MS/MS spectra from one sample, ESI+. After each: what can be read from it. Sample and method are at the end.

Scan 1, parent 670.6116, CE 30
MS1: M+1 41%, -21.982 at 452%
57.0707	29	C4H9+
71.0862	26	C5H11+
81.0705	19	C6H9+
83.0861	21	C6H11+
95.0859	24	C7H11+
97.1015	17	C7H13+
109.1014	20	C8H13+
341.3043	19
367.3203	18
670.6097	100	C42H81NNaO3+ precursor
Interpretation: Likely the lipid Cer 42:2;O2 (C42H81NO3, [M+Na]+). This ion alone may not settle the call. Confidence 0.89. Elutes at 19.6 min.

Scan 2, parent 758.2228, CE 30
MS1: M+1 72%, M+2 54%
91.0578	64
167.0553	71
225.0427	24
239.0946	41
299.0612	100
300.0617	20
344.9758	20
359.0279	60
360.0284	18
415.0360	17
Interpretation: Likely siloxane background ion. Confidence 0.95. Elutes at 20.1 min.

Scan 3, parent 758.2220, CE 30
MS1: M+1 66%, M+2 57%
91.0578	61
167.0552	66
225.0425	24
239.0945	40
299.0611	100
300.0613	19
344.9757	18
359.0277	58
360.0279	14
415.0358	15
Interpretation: Likely siloxane background ion. Confidence 0.95. Elutes at 19.7 min.

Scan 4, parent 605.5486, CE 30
57.0707	36	C4H9+
71.0862	34	C5H11+
81.0704	19	C6H9+
83.0861	21	C6H11+
85.1016	25	C6H13+
95.0859	31	C7H11+
109.1014	20	C8H13+
236.2368	30
264.2680	100
265.2713	22
Interpretation: Composition C37H74NaO4+; not identified further. This ion alone may not settle the call. Confidence 0.98. The spectrum may be mixed. Elutes at 19.6 min.

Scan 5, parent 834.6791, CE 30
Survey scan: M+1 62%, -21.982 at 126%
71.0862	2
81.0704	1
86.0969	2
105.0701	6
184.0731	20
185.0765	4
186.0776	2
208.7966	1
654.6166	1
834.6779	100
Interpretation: By mass alone: 105.0701 C8H9+, 86.0969 C5H12N+, 71.0862 C5H11+. Formula: undetermined. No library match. Elutes at 19.7 min.

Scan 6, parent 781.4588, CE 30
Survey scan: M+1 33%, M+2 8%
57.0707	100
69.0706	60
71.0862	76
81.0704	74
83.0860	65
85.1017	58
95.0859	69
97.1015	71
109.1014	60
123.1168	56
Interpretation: By mass alone: 109.1014 C8H13+, 97.1015 C7H13+, 95.0859 C7H11+, 85.1017 C6H13+, 83.0860 C6H11+, 81.0704 C6H9+, 71.0862 C5H11+, 69.0706 C5H9+. Formula: undetermined. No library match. Elutes at 19.8 min.

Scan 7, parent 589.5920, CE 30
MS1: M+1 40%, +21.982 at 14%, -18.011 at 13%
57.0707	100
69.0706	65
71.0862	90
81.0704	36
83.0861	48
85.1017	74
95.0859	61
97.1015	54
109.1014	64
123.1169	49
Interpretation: By mass alone: 109.1014 C8H13+, 97.1015 C7H13+, 95.0859 C7H11+, 85.1017 C6H13+, 83.0861 C6H11+, 81.0704 C6H9+, 71.0862 C5H11+, 69.0706 C5H9+. Formula: undetermined. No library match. Elutes at 19.8 min.

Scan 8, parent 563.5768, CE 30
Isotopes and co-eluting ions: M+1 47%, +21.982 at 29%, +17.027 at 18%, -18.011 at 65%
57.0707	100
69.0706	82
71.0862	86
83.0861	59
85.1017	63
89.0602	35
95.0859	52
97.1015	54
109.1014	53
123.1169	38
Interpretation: By mass alone: 109.1014 C8H13+, 97.1015 C7H13+, 95.0859 C7H11+, 89.0602 C4H9O2+, 85.1017 C6H13+, 83.0861 C6H11+, 71.0862 C5H11+, 69.0706 C5H9+. Possible markers: 89.0602 (polyethylene glycol unit). Formula: undetermined. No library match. Elutes at 20.1 min.

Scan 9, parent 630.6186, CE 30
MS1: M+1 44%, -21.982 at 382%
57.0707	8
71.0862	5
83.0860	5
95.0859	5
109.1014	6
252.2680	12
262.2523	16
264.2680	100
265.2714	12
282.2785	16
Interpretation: Composition C42H80NO2+; not identified further. Elutes at 19.7 min.

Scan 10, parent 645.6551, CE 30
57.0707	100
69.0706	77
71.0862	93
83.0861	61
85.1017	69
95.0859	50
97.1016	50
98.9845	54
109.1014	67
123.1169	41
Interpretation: By mass alone: 109.1014 C8H13+, 97.1016 C7H13+, 95.0859 C7H11+, 85.1017 C6H13+, 83.0861 C6H11+, 71.0862 C5H11+, 69.0706 C5H9+. Formula: undetermined. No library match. The spectrum may be mixed. Elutes at 20.1 min.

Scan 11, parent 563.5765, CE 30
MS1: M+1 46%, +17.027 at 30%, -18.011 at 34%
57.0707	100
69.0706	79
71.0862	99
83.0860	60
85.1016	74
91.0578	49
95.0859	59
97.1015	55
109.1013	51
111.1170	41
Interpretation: By mass alone: 111.1170 C8H15+, 109.1013 C8H13+, 97.1015 C7H13+, 95.0859 C7H11+, 85.1016 C6H13+, 83.0860 C6H11+, 71.0862 C5H11+, 69.0706 C5H9+. Formula: undetermined. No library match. Elutes at 19.9 min.

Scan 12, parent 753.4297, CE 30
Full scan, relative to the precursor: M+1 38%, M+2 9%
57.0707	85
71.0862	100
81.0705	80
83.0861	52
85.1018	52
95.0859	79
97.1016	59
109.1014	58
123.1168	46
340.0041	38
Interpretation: By mass alone: 109.1014 C8H13+, 97.1016 C7H13+, 95.0859 C7H11+, 85.1018 C6H13+, 83.0861 C6H11+, 81.0705 C6H9+, 71.0862 C5H11+. Formula: undetermined. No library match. Elutes at 19.8 min.

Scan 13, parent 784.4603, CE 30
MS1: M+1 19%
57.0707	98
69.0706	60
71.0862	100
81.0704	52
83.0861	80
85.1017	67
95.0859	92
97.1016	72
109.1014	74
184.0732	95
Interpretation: By mass alone: 109.1014 C8H13+, 97.1016 C7H13+, 95.0859 C7H11+, 85.1017 C6H13+, 83.0861 C6H11+, 81.0704 C6H9+, 71.0862 C5H11+, 69.0706 C5H9+. Formula: undetermined. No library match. Elutes at 20.0 min.

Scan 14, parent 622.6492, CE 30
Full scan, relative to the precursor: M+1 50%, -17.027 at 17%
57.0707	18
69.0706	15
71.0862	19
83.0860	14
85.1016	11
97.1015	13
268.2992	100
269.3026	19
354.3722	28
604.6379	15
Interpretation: C41H84NO2+; most likely C41H83NO2 as [M+H]+. No structure assigned. Elutes at 19.9 min.

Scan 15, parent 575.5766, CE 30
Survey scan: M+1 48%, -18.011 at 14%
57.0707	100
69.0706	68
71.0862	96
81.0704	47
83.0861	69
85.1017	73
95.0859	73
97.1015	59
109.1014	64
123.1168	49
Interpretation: By mass alone: 109.1014 C8H13+, 97.1015 C7H13+, 95.0859 C7H11+, 85.1017 C6H13+, 83.0861 C6H11+, 81.0704 C6H9+, 71.0862 C5H11+, 69.0706 C5H9+. Formula: undetermined. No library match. Elutes at 19.8 min.

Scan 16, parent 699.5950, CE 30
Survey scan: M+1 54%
57.0707	83	C4H9+
69.0706	26	C5H9+
71.0862	72	C5H11+
73.0291	23	C3H5O2+
83.0861	26	C6H11+
85.1017	47	C6H13+
95.0859	24	C7H11+
97.1015	27	C7H13+
105.0007	100	C3H5O2S+
384.3251	35
Interpretation: Best ion formula, uncertain: C42H83O5S+. Confidence 0.72. Elutes at 19.8 min.
Ranked candidates for C42H82O5S [M+H]+: octadecyl 3-(3-octadecoxy-3-oxopropyl)sulfinylpropanoate, CCCCCCCCCCCCCCCCCCOC(=O)CCS(=O)CCC(=O)OCCCCCCCCCCCCCCCCCC, p=26% | none of these, p=74%

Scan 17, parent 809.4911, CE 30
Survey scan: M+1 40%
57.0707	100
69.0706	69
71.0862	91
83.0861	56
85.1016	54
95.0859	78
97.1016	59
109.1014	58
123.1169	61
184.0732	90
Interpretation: By mass alone: 109.1014 C8H13+, 97.1016 C7H13+, 95.0859 C7H11+, 85.1016 C6H13+, 83.0861 C6H11+, 71.0862 C5H11+, 69.0706 C5H9+. Formula: undetermined. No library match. Elutes at 20.0 min.

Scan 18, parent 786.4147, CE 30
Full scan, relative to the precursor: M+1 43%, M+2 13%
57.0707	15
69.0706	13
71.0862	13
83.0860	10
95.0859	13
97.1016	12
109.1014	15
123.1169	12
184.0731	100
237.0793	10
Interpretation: By mass alone: 109.1014 C8H13+, 97.1016 C7H13+, 95.0859 C7H11+, 83.0860 C6H11+, 71.0862 C5H11+, 69.0706 C5H9+. Formula: undetermined. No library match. Elutes at 20.0 min.

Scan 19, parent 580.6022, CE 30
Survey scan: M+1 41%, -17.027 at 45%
57.0707	100	C4H9+
69.0706	42	C5H9+
71.0862	95	C5H11+
83.0860	42	C6H11+
85.1017	70	C6H13+
95.0859	37	C7H11+
97.1015	37	C7H13+
109.1013	46	C8H13+
111.1170	26	C8H15+
123.1168	52
Interpretation: Composition C38H78NO2+; not identified further. This scan alone may not settle the call. Confidence 0.97. Elutes at 19.6 min.

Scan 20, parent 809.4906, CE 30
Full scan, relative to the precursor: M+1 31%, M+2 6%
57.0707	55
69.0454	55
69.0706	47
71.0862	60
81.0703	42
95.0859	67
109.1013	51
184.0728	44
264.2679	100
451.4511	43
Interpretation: By mass alone: 109.1013 C8H13+, 95.0859 C7H11+, 81.0703 C6H9+, 71.0862 C5H11+, 69.0706 C5H9+, 69.0454 C3H5N2+. Formula: undetermined. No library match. Elutes at 19.9 min.

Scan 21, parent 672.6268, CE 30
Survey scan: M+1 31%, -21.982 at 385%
57.0707	36	C4H9+
69.0706	18	C5H9+
71.0862	30	C5H11+
83.0861	19	C6H11+
85.1017	21	C6H13+
95.0859	21	C7H11+
97.1015	20	C7H13+
109.1013	26	C8H13+
123.1168	20
672.6255	100	C42H83NNaO3+ precursor
Interpretation: A weak lead: Cer 42:1;O2, C42H83NO3, [M+Na]+. This ion alone may not settle the call. Confidence 0.55. Elutes at 19.9 min.

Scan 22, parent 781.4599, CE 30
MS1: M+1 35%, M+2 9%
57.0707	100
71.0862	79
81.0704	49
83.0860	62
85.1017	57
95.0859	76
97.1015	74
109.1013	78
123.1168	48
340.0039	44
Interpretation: By mass alone: 109.1013 C8H13+, 97.1015 C7H13+, 95.0859 C7H11+, 85.1017 C6H13+, 83.0860 C6H11+, 81.0704 C6H9+, 71.0862 C5H11+. Formula: undetermined. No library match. Elutes at 20.2 min.

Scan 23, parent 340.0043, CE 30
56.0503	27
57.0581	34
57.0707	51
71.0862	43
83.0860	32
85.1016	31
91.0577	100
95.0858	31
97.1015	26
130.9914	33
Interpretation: By mass alone: 97.1015 C7H13+, 95.0858 C7H11+, 85.1016 C6H13+, 83.0860 C6H11+, 71.0862 C5H11+. Formula: undetermined. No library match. The spectrum may be mixed. Elutes at 19.5 min.

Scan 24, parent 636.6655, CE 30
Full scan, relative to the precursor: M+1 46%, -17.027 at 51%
57.0707	98	C4H9+
69.0706	20	C5H9+
71.0862	100	C5H11+
83.0860	26	C6H11+
85.1016	70	C6H13+
95.0858	19	C7H11+
97.1015	22	C7H13+
109.1013	21	C8H13+
123.1168	21
268.2991	30
Interpretation: Composition C42H86NO2+; not identified further. This scan alone may not settle the call. Confidence 0.96. Elutes at 20.2 min.

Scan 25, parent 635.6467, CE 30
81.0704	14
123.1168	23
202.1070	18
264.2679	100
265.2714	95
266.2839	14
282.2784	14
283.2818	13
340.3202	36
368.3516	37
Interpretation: By mass alone: 81.0704 C6H9+. Formula: undetermined. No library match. Elutes at 19.9 min.

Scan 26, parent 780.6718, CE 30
57.0707	25	C4H9+
69.0706	29	C5H9+
71.0862	22	C5H11+
81.0704	19	C6H9+
83.0860	28	C6H11+
95.0858	21	C7H11+
97.1015	27	C7H13+
111.1169	16	C8H15+
250.2523	37
264.2679	100
Interpretation: Composition C47H90NO7+; not identified further. This scan alone may not settle the call. Confidence 0.97. The spectrum may be mixed. Elutes at 19.5 min.

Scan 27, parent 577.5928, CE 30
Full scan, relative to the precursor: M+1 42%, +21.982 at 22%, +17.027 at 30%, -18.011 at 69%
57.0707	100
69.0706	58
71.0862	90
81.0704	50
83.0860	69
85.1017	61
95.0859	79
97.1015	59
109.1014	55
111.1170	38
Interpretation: By mass alone: 111.1170 C8H15+, 109.1014 C8H13+, 97.1015 C7H13+, 95.0859 C7H11+, 85.1017 C6H13+, 83.0860 C6H11+, 81.0704 C6H9+, 71.0862 C5H11+, 69.0706 C5H9+. Formula: undetermined. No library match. Elutes at 20.1 min.

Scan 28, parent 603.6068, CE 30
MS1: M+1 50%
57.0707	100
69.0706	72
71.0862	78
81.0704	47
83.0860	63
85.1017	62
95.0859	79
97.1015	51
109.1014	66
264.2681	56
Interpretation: By mass alone: 109.1014 C8H13+, 97.1015 C7H13+, 95.0859 C7H11+, 85.1017 C6H13+, 83.0860 C6H11+, 81.0704 C6H9+, 71.0862 C5H11+, 69.0706 C5H9+. Formula: undetermined. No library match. Elutes at 19.9 min.

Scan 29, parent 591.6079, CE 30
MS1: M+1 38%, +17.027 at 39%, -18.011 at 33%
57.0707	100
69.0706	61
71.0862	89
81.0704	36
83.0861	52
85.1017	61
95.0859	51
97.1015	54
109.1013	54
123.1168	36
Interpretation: By mass alone: 109.1013 C8H13+, 97.1015 C7H13+, 95.0859 C7H11+, 85.1017 C6H13+, 83.0861 C6H11+, 81.0704 C6H9+, 71.0862 C5H11+, 69.0706 C5H9+. Formula: undetermined. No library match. Elutes at 20.2 min.

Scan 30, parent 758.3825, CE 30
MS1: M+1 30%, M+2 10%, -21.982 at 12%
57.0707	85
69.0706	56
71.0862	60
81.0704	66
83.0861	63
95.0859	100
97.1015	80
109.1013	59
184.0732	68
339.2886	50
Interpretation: By mass alone: 109.1013 C8H13+, 97.1015 C7H13+, 95.0859 C7H11+, 83.0861 C6H11+, 81.0704 C6H9+, 71.0862 C5H11+, 69.0706 C5H9+. Formula: undetermined. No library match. Elutes at 19.5 min.

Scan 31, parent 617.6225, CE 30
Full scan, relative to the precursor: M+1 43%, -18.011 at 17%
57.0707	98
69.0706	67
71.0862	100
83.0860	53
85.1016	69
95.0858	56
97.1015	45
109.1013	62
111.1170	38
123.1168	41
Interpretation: By mass alone: 111.1170 C8H15+, 109.1013 C8H13+, 97.1015 C7H13+, 95.0858 C7H11+, 85.1016 C6H13+, 83.0860 C6H11+, 71.0862 C5H11+, 69.0706 C5H9+. Formula: undetermined. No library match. Elutes at 20.2 min.

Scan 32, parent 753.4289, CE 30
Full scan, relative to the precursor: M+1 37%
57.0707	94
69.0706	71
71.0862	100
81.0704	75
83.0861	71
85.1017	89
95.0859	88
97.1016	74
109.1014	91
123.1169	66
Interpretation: By mass alone: 109.1014 C8H13+, 97.1016 C7H13+, 95.0859 C7H11+, 85.1017 C6H13+, 83.0861 C6H11+, 81.0704 C6H9+, 71.0862 C5H11+, 69.0706 C5H9+. Formula: undetermined. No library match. Elutes at 20.0 min.

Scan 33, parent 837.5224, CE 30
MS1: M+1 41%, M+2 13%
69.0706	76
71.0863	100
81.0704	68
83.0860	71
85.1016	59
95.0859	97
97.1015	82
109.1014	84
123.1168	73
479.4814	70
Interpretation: By mass alone: 109.1014 C8H13+, 97.1015 C7H13+, 95.0859 C7H11+, 85.1016 C6H13+, 83.0860 C6H11+, 81.0704 C6H9+, 71.0863 C5H11+, 69.0706 C5H9+. Formula: undetermined. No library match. Elutes at 20.1 min.

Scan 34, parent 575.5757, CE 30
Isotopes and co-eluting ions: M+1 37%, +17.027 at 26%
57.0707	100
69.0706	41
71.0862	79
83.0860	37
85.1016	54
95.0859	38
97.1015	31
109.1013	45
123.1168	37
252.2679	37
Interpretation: By mass alone: 109.1013 C8H13+, 97.1015 C7H13+, 95.0859 C7H11+, 85.1016 C6H13+, 83.0860 C6H11+, 71.0862 C5H11+, 69.0706 C5H9+. Formula: undetermined. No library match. Elutes at 19.6 min.

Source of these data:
Organism: Cricetulus griseus
Mass spectrometer: Thermo Q Exactive Orbitrap
Material: Golgi membrane from CHO cells
Extract: acidified chloroform/methanol (1:2)
Run details: chromatography: Reversed phase; ACQUITY BEH C8 column (2.1 × 100 mm, 1.7 µm); Golgi membrane sample
Title: Analysis of short chain phosphatidylcholine (PC) on the Golgi membrane
